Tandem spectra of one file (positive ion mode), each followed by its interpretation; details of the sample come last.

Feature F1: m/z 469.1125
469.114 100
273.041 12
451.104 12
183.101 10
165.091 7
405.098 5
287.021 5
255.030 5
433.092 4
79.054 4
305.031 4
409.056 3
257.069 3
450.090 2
Tentative formulas, best first: C25H17N4O6+ 0.17. Precursor loses 2 H2O to 433.092. Small ions: 79.054 C6H7+. Retention 96 s.

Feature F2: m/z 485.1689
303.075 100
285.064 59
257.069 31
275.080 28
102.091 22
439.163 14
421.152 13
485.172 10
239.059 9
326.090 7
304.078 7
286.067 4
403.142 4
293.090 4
Tentative formulas, best first: C20H29N4O8S+ 0.28. Precursor loses CH2O2 to 439.163, CH2O2 + H2O to 421.152. Small ions: 102.091 C5H12NO+. Retention 84 s.

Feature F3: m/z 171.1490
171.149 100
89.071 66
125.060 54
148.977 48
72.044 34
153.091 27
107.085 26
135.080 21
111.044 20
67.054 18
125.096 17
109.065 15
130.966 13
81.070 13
Best ion formula, uncertain: C9H19N2O+. Confidence 0.59. Retention 112 s.
Annotated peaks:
171.149 = C9H19N2O+ precursor
125.096 = C8H13O+ loss of CH6N2
107.085 = C8H11+ loss of CH8N2O
89.071 = C3H9N2O+ loss of C6H10
81.070 = C6H9+ loss of C3H10N2O
72.044 = C3H6NO+ loss of C6H13N
67.054 = C5H7+

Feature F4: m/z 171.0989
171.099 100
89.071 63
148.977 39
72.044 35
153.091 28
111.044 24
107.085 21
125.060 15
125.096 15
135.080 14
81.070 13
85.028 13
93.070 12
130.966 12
Best ion formula, uncertain: C12H12N+. The selected precursor is its M+1 isotope peak. Retention 102 s.

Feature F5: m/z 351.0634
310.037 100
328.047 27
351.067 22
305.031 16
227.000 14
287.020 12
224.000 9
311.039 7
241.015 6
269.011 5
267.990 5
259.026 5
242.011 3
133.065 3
Probably not a sample metabolite as such: iron adduct ion, FeC14H19N2O5+. Confidence 0.74. Retention 114 s.

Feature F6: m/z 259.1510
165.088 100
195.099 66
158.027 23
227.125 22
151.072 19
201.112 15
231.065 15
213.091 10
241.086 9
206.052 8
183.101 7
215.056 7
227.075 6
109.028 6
Likely formula C9H18N6O3 ([M+H]+, ion C9H19N6O3+). This scan alone may not settle the call. Confidence 0.76. Retention 99 s.
Annotated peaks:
227.125 = C8H15N6O2+ loss of CH4O
195.099 = C7H11N6O+ loss of C2H8O2
165.088 = C6H9N6+ loss of C3H10O3
Ranked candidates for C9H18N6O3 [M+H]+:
COCNc1nc(NCOC)nc(NCOC)n1 27%
COCNc1nc(N)nc(N(COC)COC)n1 7%
4-N,5-N,6-N-tris(methoxymethyl)triazine-4,5,6-triamine, COCNc1nnnc(NCOC)c1NCOC 5%
other 61%

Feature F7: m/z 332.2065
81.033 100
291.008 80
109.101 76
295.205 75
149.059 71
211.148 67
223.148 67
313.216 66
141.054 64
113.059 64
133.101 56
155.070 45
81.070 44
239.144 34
Best ion formula, uncertain: C16H30NO6+. This scan alone may not settle the call. Confidence 0.80. Retention 113 s.
Annotated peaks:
155.070 = C8H11O3+
149.059 = C9H9O2+
141.054 = C7H9O3+
133.101 = C10H13+
113.059 = C6H9O2+
109.101 = C8H13+
81.070 = C6H9+
81.033 = C5H5O+

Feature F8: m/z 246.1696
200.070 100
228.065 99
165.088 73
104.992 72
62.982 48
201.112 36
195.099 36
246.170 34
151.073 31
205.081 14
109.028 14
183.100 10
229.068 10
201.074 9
Best ion formula, uncertain: C12H24NO4+. Much of the strong signal is not assigned to this ion. Retention 82 s.

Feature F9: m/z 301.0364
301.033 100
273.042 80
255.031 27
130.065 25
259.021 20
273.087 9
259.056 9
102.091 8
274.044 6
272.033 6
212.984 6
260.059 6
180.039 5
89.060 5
Tentative formulas, best first: C15H10ClN2O3+ 0.37. Precursor loses CO to 273.042, CH2O2 to 255.031. Small ions: 130.065 C9H8N+, 89.060 C4H9O2+. Commonly read as 130.065 (indole methylene), though other structures fit. Retention 104 s.

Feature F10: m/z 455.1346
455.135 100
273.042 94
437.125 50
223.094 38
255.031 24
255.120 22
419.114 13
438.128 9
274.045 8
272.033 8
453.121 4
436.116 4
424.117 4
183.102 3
Precursor loses H2O to 437.125, 2 H2O to 419.114. Retention 90 s.

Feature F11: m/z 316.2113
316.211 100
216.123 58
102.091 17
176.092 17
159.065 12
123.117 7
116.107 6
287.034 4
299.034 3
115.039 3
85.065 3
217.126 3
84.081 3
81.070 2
[M+H]+ of C16H29NO5; best candidate, uncertain: COC(=O)CCC(=O)OCCN1C(C)(C)CC(O)CC1(C)C. Confidence 0.64. Retention 89 s.
Annotated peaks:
316.211 = C16H30NO5+ precursor
216.123 = C10H18NO4+
176.092 = C7H14NO4+
159.065 = C7H11O4+
123.117 = C9H15+
116.107 = C6H14NO+
115.039 = C5H7O3+
102.091 = C5H12NO+
85.065 = C5H9O+
84.081 = C5H10N+
Ranked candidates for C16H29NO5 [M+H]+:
COC(=O)CCC(=O)OCCN1C(C)(C)CC(O)CC1(C)C 64%
C=C(CC(=O)OC)OOCCN1C(C)(C)CC(O)CC1(C)C 6%
COC(=O)CCC(=O)OCCN1C(C)(C)CCC(O)C1(C)C 3%
other 27%

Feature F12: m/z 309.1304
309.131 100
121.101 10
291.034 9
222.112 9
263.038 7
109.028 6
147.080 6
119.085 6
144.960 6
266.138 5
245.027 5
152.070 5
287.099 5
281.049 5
Best ion formula, uncertain: C14H22NaO6+. This scan alone may not settle the call. Retention 80 s.

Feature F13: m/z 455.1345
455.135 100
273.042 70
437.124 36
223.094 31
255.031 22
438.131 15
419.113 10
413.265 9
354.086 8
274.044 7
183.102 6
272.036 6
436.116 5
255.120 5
Precursor loses H2O to 437.124, 2 H2O to 419.113. Retention 102 s.

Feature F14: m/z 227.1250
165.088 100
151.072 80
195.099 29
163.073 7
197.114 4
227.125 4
Tentative formulas, best first: C10H20NaO4+ 0.11. Precursor loses CH4O to 195.099. Retention 75 s.

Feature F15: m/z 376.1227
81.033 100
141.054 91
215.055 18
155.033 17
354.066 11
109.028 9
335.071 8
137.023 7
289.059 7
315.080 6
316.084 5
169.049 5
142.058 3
Likely formula C15H18O10 ([M+NH4]+, ion C15H22NO10+). Confidence 0.85. Retention 114 s.
Annotated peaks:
215.055 = C9H11O6+
169.049 = C8H9O4+
155.033 = C7H7O4+
141.054 = C7H9O3+
137.023 = C7H5O3+
109.028 = C6H5O2+
81.033 = C5H5O+

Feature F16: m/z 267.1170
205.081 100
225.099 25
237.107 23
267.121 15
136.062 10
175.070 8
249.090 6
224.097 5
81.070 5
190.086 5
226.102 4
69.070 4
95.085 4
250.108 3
Likely formula C8H16N6O3 ([M+Na]+, ion C8H16N6NaO3+). This scan alone may not settle the call. Confidence 0.73. Retention 82 s.
Annotated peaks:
237.107 = C7H14N6NaO2+ loss of CH2O
205.081 = C6H10N6NaO+ loss of C2H6O2
136.062 = C5H6N5+
Ranked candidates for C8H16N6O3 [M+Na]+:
COCN(COC)c1nc(N)nc(NCO)n1 34%
COCNc1nc(NCO)nc(NCOC)n1 7%
COCNc1nc(N)nc(N(CO)COC)n1 4%
other 55%

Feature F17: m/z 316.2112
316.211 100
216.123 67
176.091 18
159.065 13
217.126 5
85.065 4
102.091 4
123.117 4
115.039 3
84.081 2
[M+H]+ of C16H29NO5; best candidate, uncertain: COC(=O)CCC(=O)OCCN1C(C)(C)CC(O)CC1(C)C. Confidence 0.66. Retention 79 s.
Annotated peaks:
316.211 = C16H30NO5+ precursor
216.123 = C10H18NO4+
176.091 = C7H14NO4+
159.065 = C7H11O4+
123.117 = C9H15+
115.039 = C5H7O3+
102.091 = C5H12NO+
85.065 = C5H9O+
Ranked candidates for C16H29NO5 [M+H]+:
COC(=O)CCC(=O)OCCN1C(C)(C)CC(O)CC1(C)C 66%
C=C(CC(=O)OC)OOCCN1C(C)(C)CC(O)CC1(C)C 6%
COC(=O)CCC(=O)OCCN1C(C)(C)CCC(O)C1(C)C 3%
other 25%

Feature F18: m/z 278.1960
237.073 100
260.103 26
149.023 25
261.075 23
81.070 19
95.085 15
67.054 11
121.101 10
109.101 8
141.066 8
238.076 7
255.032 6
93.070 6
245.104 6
Best ion formula, uncertain: C13H28NO5+. This ion alone may not settle the call. Retention 81 s.

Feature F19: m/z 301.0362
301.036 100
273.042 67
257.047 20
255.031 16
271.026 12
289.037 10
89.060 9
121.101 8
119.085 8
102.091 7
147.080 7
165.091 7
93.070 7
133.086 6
Precursor loses CO to 273.042, CH2O to 271.026, CO2 to 257.047, CH2O2 to 255.031. Small ions: 119.085 C9H11+, 93.070 C7H9+, 89.060 C4H9O2+. Retention 80 s.

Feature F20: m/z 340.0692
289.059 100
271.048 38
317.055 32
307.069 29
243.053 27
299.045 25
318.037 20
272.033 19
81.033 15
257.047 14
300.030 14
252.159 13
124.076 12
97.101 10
Likely metal adduct ion. Confidence 0.53. Retention 116 s.

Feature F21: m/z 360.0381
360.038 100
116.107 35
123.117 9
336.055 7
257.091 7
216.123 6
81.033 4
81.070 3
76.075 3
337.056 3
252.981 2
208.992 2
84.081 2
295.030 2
Small ions: 123.117 C9H15+, 116.107 C6H14NO+, 84.081 C5H10N+, 81.070 C6H9+, 81.033 C5H5O+, 76.075 C3H10NO+. Retention 105 s.

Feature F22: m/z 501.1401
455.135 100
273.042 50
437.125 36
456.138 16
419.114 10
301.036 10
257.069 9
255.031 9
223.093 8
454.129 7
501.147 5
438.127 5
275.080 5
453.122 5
Precursor loses CH2O2 to 455.135, CH2O2 + H2O to 437.125. Retention 93 s.

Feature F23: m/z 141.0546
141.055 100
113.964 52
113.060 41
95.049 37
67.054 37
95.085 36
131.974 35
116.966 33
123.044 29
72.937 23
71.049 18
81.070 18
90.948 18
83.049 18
The ion is C7H9O3+. May be an in-source fragment. Confidence 0.93. Retention 115 s.
Annotated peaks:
141.055 = C7H9O3+ precursor
123.044 = C7H7O2+ loss of H2O
113.060 = C6H9O2+ loss of CO
95.049 = C6H7O+ loss of CH2O2
83.049 = C5H7O+ loss of C2H2O2
71.049 = C4H7O+ loss of C3H2O2
67.054 = C5H7+ loss of C2H2O3

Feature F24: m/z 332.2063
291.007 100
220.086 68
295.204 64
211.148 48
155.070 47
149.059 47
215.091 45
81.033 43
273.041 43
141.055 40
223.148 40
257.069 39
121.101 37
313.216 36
Best ion formula, uncertain: C16H30NO6+. This scan alone may not settle the call. Retention 103 s.

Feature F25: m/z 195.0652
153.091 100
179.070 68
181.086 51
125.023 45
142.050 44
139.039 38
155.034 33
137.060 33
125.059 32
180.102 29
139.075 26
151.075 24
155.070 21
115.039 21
Likely formula C10H10O4 ([M+H]+, ion C10H11O4+). Confidence 0.78. Retention 101 s.
Annotated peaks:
155.034 = C7H7O4+ loss of C3H4
151.075 = C9H11O2+ loss of CO2
139.075 = C8H11O2+ loss of C2O2
139.039 = C7H7O3+ loss of C3H4O
137.060 = C8H9O2+ loss of C2H2O2
125.059 = C7H9O2+ loss of C3H2O2
125.023 = C6H5O3+ loss of C4H6O
115.039 = C5H7O3+ loss of C5H4O

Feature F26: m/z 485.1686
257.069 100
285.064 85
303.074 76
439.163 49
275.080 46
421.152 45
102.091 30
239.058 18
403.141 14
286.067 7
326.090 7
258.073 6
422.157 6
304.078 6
Tentative formulas, best first: C20H29N4O8S+ 0.20. Precursor loses CH2O2 to 439.163, CH2O2 + H2O to 421.152. Small ions: 102.091 C5H12NO+. Retention 94 s.

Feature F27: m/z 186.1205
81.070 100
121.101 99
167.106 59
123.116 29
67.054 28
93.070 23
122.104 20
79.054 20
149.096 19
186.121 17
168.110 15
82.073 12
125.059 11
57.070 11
Likely formula C10H16O3 ([M+H]+, ion C10H17O3+). The selected precursor is its M+1 isotope peak. Confidence 0.87. Retention 93 s.

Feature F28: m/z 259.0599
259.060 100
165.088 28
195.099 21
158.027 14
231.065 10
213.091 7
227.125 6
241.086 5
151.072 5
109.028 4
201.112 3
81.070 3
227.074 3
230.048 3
The ion is C14H11O5+. This scan alone may not settle the call. Retention 105 s.

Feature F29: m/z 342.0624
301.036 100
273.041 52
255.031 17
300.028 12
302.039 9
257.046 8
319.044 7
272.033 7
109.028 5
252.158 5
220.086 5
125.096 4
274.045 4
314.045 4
Probably not a sample metabolite as such: iron adduct ion, FeC13H20NO6+. Confidence 0.64. Retention 97 s.

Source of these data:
Sample origin: Alternaria
MS platform: Q Exactive
Preparation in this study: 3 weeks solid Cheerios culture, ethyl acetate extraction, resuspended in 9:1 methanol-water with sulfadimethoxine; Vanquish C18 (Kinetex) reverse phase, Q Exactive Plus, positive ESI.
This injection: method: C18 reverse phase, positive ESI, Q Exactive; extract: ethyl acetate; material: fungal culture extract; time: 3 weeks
Dataset: Chemical and Genetic Fungal Diversity
